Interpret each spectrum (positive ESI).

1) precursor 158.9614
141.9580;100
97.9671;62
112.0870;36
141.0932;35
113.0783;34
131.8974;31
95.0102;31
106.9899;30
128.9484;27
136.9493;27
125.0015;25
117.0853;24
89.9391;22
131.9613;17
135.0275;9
Tentative composition CH5O5P2+. This ion alone may not settle the call. Much of the strong signal is not assigned to this ion. Observed at 47 s.

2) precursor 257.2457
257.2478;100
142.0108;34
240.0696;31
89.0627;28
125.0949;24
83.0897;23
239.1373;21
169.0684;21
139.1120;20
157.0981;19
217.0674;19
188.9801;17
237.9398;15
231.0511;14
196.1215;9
Tentative composition C16H33O2+. This scan alone may not settle the call. Much of the strong signal is not assigned to this ion. Observed at 49 s.

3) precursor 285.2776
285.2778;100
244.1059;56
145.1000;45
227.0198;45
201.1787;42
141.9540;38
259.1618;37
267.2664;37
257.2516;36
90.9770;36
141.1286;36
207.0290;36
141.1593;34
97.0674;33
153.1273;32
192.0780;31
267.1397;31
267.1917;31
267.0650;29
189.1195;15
Tentative composition C18H37O2+. This scan alone may not settle the call. Much of the strong signal is not assigned to this ion. Observed at 55 s.

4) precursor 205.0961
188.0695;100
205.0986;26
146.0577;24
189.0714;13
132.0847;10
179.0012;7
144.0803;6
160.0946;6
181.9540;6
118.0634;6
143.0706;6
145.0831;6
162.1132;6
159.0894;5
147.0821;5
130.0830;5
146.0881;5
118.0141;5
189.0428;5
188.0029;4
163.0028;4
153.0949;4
C11H13N2O2+; most likely C11H12N2O2 as [M+H]+. No structure assigned. Estimated probability 0.85. Observed at 63 s.
Peaks: 205.0986 = C11H13N2O2+ (precursor); 188.0695 = C11H10NO2+ (NH3 lost); 144.0803 = C10H10N+ (CH3NO2 lost)
Chance of each structure for C11H12N2O2 [M+H]+: Tryptophan, NC(Cc1c[nH]c2ccccc12)C(=O)O: 0.24; none of these: 0.76

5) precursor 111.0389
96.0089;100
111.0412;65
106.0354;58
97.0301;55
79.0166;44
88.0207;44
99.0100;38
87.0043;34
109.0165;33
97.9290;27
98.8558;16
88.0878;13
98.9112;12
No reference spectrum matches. Formula: undetermined. Observed at 63 s.

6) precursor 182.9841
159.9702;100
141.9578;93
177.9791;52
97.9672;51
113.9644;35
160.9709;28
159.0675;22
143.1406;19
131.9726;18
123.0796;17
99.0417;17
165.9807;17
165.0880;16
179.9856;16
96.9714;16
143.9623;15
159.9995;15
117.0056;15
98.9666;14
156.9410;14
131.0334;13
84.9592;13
Reads as inorganic or metal-containing ion. This scan alone may not settle the call. Estimated probability 0.77. Observed at 65 s.

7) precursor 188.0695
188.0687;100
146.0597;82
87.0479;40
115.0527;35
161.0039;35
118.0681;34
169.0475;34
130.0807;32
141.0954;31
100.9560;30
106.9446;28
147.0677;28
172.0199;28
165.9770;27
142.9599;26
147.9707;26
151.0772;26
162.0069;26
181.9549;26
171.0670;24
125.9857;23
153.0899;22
Composition C11H10NO2+; not identified further. This scan alone may not settle the call. Much of the strong signal is not assigned to this ion. Observed at 67 s.

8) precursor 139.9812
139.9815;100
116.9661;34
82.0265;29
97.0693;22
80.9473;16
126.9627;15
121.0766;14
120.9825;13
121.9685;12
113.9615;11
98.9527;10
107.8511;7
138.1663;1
Reads as inorganic or metal-containing ion. This scan alone may not settle the call. Estimated probability 0.75. Observed at 68 s.

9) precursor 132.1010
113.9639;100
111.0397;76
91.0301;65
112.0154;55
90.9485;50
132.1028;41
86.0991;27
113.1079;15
Tentative composition C6H14NO2+. This scan alone may not settle the call. Much of the strong signal is not assigned to this ion. Observed at 69 s.

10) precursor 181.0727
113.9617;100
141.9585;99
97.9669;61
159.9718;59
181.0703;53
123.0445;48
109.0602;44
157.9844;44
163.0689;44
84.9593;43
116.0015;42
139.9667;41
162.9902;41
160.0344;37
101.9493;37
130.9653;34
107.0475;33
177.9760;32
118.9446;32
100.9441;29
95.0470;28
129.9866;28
Reads as inorganic or metal-containing ion. This scan alone may not settle the call. Estimated probability 0.76. Observed at 70 s.

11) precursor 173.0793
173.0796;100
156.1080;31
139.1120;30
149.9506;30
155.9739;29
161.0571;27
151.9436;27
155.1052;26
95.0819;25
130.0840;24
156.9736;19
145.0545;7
Tentative composition C6H14NaO4+. This ion alone may not settle the call. Much of the strong signal is not assigned to this ion. Observed at 70 s.

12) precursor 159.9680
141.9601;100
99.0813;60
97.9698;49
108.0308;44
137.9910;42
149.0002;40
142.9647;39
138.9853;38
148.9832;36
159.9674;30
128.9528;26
Reads as inorganic or metal-containing ion. This scan alone may not settle the call. Estimated probability 0.67. Observed at 76 s.

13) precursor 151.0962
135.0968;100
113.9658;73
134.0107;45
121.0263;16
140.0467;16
Composition C6H15O4+; not identified further. This scan alone may not settle the call. Much of the strong signal is not assigned to this ion. Observed at 80 s.

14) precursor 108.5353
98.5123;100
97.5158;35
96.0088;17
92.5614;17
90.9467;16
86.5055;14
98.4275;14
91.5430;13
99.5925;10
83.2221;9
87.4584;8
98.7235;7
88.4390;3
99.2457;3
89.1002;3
Reads as inorganic or metal-containing ion. This scan alone may not settle the call. Estimated probability 0.77. Observed at 82 s.

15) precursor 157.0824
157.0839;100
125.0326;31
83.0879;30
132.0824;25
Tentative composition C6H14NaO3+. This ion alone may not settle the call. Observed at 88 s.

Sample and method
Organism: Homo sapiens
Mass spectrometer: maXis
Treatment: personal products before study
Method: C18 positive ESI, maXis Q-TOF
Clinical group: healthy
Time: week 0
Material: skin swab, Foot
Data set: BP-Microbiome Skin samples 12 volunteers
